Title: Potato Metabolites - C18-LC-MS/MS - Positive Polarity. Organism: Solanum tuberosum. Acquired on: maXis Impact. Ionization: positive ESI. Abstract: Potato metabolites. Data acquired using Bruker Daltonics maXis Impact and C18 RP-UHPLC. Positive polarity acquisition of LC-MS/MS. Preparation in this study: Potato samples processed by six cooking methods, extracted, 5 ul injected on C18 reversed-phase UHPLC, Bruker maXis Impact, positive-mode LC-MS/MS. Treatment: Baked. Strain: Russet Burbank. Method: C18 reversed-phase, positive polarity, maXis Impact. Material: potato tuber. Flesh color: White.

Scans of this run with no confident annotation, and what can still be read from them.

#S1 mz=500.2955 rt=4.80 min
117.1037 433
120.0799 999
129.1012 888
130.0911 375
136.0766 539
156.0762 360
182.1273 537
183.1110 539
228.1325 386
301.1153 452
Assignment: Fragments with one fitting formula: 156.0762 C6H10N3O2+, 136.0766 C8H10NO+. Commonly read as 136.0766 (tyrosine immonium), though other structures fit. No formula scored well. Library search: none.

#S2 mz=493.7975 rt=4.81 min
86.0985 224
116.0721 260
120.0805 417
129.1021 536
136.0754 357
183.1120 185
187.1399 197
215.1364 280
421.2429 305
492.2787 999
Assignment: No formula scored well. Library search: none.

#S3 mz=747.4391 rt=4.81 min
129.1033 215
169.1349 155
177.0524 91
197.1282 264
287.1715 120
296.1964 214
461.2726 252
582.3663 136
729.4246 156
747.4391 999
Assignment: C36H59N8O9+; most likely C36H58N8O9 as [M+H]+. No structure assigned. Likely class: Carboxylic acids and derivatives. A better scan would help confirm this.
Annotated peaks: 177.0524: C6H5N6O+; 197.1282: C10H17N2O2+; 296.1964: C15H26N3O3+; 729.4246: C36H57N8O8+; 747.4391: C36H59N8O9+ precursor

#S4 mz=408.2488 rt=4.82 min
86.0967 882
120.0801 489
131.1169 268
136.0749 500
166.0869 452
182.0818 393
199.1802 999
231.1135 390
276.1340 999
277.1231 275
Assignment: C21H34N3O5+; most likely C21H33N3O5 as [M+H]+. No structure assigned.
Annotated peaks: 86.0967: C5H12N+; 131.1169: C6H15N2O+; 136.0749: C8H10NO+; 166.0869: C9H12NO2+; 182.0818: C9H12NO3+; 199.1802: C11H23N2O+; 231.1135: C13H15N2O2+; 276.1340: C14H18N3O3+

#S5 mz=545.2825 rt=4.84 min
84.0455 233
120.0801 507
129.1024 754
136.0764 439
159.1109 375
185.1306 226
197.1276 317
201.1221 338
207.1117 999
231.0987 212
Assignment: Fragments with one fitting formula: 136.0764 C8H10NO+. Commonly read as 136.0764 (tyrosine immonium), though other structures fit. No formula scored well. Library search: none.

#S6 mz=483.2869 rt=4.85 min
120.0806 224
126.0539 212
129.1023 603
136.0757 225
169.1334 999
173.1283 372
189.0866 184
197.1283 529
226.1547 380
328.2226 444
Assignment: No formula scored well. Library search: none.

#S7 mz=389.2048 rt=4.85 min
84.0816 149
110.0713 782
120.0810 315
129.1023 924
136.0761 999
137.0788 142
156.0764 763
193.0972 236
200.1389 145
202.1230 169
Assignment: Ion formula probably C16H29N4O7+. The call may need more than this one scan.
Annotated peaks: 84.0816: C5H10N+; 110.0713: C5H8N3+; 136.0761: C8H10NO+; 156.0764: C6H10N3O2+; 193.0972: C10H13N2O2+; 200.1389: C9H18N3O2+; 202.1230: C13H16NO+

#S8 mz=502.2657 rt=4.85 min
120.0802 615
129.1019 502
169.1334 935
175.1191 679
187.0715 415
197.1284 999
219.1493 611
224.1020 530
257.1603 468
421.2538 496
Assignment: No formula scored well. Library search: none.

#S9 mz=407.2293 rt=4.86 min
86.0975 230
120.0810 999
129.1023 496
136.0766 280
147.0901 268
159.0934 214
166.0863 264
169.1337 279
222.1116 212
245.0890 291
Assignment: C20H31N4O5+; most likely C20H30N4O5 as [M+H]+. No structure assigned. A better scan would help confirm this.
Candidates for C20H30N4O5 [M+H]+, with the chance of each: Leu-Gln-Phe, CC(C)CC(N)C(=O)NC(CCC(N)=O)C(=O)NC(Cc1ccccc1)C(=O)O (0.06); Ile-Gln-Phe, CCC(C)C(N)C(=O)NC(CCC(N)=O)C(=O)NC(Cc1ccccc1)C(=O)O (0.05); not listed (0.89)
Annotated peaks: 136.0766: C8H10NO+; 166.0863: C9H12NO2+; 169.1337: C9H17N2O+; 222.1116: C12H16NO3+; 245.0890: C8H13N4O5+

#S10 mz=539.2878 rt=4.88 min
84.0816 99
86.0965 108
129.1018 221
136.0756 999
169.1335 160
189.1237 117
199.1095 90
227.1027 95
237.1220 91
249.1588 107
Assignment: Fragments with one fitting formula: 86.0965 C5H12N+, 84.0816 C5H10N+. No formula scored well. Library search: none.

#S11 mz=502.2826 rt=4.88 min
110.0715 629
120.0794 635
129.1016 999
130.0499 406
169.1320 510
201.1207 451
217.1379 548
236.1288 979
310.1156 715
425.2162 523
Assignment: Fragments with one fitting formula: 130.0499 C5H8NO3+. No formula scored well. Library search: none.

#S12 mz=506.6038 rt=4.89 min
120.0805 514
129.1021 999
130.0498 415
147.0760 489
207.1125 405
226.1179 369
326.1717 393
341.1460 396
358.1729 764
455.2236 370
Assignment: Fragments with one fitting formula: 147.0760 C5H11N2O3+, 130.0498 C5H8NO3+. No formula scored well. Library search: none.

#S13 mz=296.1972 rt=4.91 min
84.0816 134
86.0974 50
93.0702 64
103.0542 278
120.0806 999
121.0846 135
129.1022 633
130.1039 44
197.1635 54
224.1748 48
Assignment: Ion formula probably C15H26N3O3+. A better scan would help confirm this.
Annotated peaks: 84.0816: C5H10N+; 86.0974: C5H12N+; 93.0702: C7H9+; 103.0542: C8H7+; 197.1635: C11H21N2O+; 224.1748: C12H22N3O+

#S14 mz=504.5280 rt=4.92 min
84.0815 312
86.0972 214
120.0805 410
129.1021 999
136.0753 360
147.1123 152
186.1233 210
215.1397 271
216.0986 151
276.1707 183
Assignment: Fragments with one fitting formula: 147.1123 C6H15N2O2+, 86.0972 C5H12N+, 84.0815 C5H10N+. Commonly read as 86.0972 (leucine or isoleucine immonium), 84.0815 (lysine or pipecolate immonium), though other structures fit. No formula scored well. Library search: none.

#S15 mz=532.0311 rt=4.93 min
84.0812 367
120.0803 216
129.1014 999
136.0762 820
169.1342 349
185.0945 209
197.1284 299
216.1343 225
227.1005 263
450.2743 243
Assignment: Fragments with one fitting formula: 169.1342 C9H17N2O+, 136.0762 C8H10NO+, 84.0812 C5H10N+. Commonly read as 136.0762 (tyrosine immonium), 84.0812 (lysine or pipecolate immonium), though other structures fit. No formula scored well. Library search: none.
